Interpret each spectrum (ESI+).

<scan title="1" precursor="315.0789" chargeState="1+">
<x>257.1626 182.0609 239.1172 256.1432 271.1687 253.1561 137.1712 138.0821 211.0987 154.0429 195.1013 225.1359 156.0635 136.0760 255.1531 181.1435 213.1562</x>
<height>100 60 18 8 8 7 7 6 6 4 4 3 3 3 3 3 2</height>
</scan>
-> Composition C10H16N2NaO8+; not identified further. A better scan would help confirm this. Much of the strong signal is not assigned to this ion. RT = 214 s

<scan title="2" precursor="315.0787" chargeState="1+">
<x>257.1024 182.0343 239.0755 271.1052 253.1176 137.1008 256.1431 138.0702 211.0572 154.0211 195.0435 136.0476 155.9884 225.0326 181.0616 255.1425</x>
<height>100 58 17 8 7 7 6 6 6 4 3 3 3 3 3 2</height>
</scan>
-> Ion formula probably C10H16N2NaO8+. A better scan would help confirm this. Much of the strong signal is not assigned to this ion. RT = 215 s

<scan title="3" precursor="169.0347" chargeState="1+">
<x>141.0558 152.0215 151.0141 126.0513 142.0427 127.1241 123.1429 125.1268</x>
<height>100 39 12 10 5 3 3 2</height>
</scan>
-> Composition C5H5N4O3+; not identified further. A better scan would help confirm this. Much of the strong signal is not assigned to this ion. RT = 215 s

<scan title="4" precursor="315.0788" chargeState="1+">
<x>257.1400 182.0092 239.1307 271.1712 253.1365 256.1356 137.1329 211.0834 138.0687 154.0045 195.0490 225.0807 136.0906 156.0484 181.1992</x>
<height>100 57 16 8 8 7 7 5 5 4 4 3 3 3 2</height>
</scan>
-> Ion formula probably C10H16N2NaO8+. A better scan would help confirm this. Much of the strong signal is not assigned to this ion. RT = 216 s

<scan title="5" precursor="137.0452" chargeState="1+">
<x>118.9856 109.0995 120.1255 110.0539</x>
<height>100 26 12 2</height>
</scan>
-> Ion formula probably C5H5N4O+. A better scan would help confirm this. Much of the strong signal is not assigned to this ion. RT = 216 s

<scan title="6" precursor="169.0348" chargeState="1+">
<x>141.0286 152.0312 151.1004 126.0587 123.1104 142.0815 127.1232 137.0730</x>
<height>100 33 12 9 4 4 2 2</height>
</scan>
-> Ion formula probably C5H5N4O3+. A better scan would help confirm this. RT = 216 s

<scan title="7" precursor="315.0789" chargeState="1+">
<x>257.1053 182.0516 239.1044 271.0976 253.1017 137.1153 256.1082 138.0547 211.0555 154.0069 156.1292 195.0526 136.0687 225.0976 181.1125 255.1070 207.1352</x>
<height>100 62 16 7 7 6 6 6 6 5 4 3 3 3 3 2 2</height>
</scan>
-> Ion formula probably C10H16N2NaO8+. A better scan would help confirm this. Much of the strong signal is not assigned to this ion. RT = 217 s

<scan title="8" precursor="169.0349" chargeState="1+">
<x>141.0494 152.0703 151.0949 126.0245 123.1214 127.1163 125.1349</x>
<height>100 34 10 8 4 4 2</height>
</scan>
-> Ion formula probably C5H5N4O3+. A better scan would help confirm this. Much of the strong signal is not assigned to this ion. RT = 217 s

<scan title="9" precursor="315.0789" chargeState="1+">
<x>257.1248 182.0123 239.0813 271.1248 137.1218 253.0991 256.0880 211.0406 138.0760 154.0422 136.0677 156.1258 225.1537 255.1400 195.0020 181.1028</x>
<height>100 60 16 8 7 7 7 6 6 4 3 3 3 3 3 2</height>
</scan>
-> Ion formula probably C10H16N2NaO8+. A better scan would help confirm this. Much of the strong signal is not assigned to this ion. RT = 218 s

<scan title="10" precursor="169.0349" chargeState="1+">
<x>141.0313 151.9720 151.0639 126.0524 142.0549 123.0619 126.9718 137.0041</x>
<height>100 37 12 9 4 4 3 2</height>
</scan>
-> Ion formula probably C5H5N4O3+. A better scan would help confirm this. Much of the strong signal is not assigned to this ion. RT = 218 s

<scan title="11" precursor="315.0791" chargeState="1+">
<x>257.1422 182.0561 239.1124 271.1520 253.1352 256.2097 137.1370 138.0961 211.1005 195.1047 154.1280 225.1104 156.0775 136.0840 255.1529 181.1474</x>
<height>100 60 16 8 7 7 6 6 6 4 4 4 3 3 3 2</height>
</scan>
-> Ion formula probably C10H16N2NaO8+. A better scan would help confirm this. Much of the strong signal is not assigned to this ion. RT = 219 s

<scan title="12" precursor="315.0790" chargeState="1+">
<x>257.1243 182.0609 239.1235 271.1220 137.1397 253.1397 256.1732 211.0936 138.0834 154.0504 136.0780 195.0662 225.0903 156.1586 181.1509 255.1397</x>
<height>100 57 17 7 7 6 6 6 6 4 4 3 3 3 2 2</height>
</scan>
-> Ion formula probably C10H16N2NaO8+. A better scan would help confirm this. Much of the strong signal is not assigned to this ion. RT = 220 s

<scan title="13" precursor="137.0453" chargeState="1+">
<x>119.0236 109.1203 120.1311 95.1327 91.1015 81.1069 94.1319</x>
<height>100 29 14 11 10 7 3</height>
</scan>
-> Ion formula probably C4H9O5+. A better scan would help confirm this. Much of the strong signal is not assigned to this ion. RT = 220 s

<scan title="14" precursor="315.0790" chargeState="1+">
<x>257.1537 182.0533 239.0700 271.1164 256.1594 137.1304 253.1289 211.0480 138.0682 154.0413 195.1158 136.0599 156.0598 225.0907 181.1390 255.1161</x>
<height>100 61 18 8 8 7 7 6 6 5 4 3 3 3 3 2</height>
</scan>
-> Ion formula probably C10H16N2NaO8+. A better scan would help confirm this. Much of the strong signal is not assigned to this ion. RT = 221 s

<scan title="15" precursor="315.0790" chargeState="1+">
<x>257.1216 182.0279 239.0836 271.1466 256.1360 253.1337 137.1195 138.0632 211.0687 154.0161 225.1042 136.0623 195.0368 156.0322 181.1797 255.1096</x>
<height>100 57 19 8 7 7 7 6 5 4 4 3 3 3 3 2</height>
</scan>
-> Ion formula probably C10H16N2NaO8+. A better scan would help confirm this. Much of the strong signal is not assigned to this ion. RT = 222 s

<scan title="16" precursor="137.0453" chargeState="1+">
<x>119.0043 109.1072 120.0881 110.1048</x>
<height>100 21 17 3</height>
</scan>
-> Ion formula probably C4H9O5+. A better scan would help confirm this. Much of the strong signal is not assigned to this ion. RT = 222 s

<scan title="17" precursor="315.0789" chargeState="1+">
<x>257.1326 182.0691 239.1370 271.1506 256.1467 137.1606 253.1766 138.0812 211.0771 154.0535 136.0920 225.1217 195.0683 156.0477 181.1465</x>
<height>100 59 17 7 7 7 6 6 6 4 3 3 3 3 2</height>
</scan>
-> Ion formula probably C10H16N2NaO8+. A better scan would help confirm this. Much of the strong signal is not assigned to this ion. RT = 223 s

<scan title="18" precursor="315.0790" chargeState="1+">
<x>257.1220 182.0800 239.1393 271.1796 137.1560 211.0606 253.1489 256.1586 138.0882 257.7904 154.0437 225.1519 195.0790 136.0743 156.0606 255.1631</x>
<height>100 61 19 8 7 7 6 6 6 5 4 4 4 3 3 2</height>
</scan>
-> Composition C10H16N2NaO8+; not identified further. A better scan would help confirm this. Much of the strong signal is not assigned to this ion. RT = 224 s

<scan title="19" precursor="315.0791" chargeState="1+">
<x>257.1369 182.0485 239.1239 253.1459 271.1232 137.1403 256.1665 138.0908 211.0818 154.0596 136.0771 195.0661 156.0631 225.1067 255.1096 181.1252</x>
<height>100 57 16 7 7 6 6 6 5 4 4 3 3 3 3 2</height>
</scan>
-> Ion formula probably C10H16N2NaO8+. A better scan would help confirm this. Much of the strong signal is not assigned to this ion. RT = 225 s

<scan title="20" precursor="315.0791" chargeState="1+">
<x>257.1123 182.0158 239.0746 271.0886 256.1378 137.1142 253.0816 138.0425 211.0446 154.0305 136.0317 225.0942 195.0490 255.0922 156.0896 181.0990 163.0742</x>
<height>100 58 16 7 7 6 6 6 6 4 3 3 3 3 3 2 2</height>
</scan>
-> Ion formula probably C10H16N2NaO8+. A better scan would help confirm this. Much of the strong signal is not assigned to this ion. RT = 226 s

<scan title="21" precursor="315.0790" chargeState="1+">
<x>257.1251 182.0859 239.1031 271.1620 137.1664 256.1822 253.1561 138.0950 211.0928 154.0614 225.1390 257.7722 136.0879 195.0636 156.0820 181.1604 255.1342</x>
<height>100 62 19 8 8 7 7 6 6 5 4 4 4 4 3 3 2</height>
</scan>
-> Composition C10H16N2NaO8+; not identified further. A better scan would help confirm this. Much of the strong signal is not assigned to this ion. RT = 227 s

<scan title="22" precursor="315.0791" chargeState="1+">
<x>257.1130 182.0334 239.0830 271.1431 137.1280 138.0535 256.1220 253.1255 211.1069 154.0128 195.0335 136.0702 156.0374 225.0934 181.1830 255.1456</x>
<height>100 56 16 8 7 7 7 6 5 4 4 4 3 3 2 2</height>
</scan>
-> Ion formula probably C10H16N2NaO8+. A better scan would help confirm this. Much of the strong signal is not assigned to this ion. RT = 228 s

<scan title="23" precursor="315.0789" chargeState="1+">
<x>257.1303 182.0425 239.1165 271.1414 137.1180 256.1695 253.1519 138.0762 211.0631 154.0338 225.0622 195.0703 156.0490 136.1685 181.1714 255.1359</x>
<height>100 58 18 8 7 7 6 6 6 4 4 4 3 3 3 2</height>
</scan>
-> Composition C10H16N2NaO8+; not identified further. A better scan would help confirm this. Much of the strong signal is not assigned to this ion. RT = 229 s

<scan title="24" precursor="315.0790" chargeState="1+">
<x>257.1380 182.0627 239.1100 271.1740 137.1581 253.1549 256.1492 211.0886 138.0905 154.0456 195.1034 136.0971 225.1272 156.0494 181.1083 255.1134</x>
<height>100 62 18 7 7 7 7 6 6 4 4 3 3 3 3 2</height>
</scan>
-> Composition C10H16N2NaO8+; not identified further. A better scan would help confirm this. Much of the strong signal is not assigned to this ion. RT = 229 s

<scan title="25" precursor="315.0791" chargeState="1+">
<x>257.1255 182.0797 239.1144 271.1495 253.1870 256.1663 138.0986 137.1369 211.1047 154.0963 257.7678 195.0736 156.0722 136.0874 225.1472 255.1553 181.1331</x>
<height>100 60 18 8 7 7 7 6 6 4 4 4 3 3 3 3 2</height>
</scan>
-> Ion formula probably C10H16N2NaO8+. A better scan would help confirm this. Much of the strong signal is not assigned to this ion. RT = 230 s

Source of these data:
Acquired on: LTQ Orbitrap Velos (Thermo Scientific)
Run type: pooled QC
Dataset: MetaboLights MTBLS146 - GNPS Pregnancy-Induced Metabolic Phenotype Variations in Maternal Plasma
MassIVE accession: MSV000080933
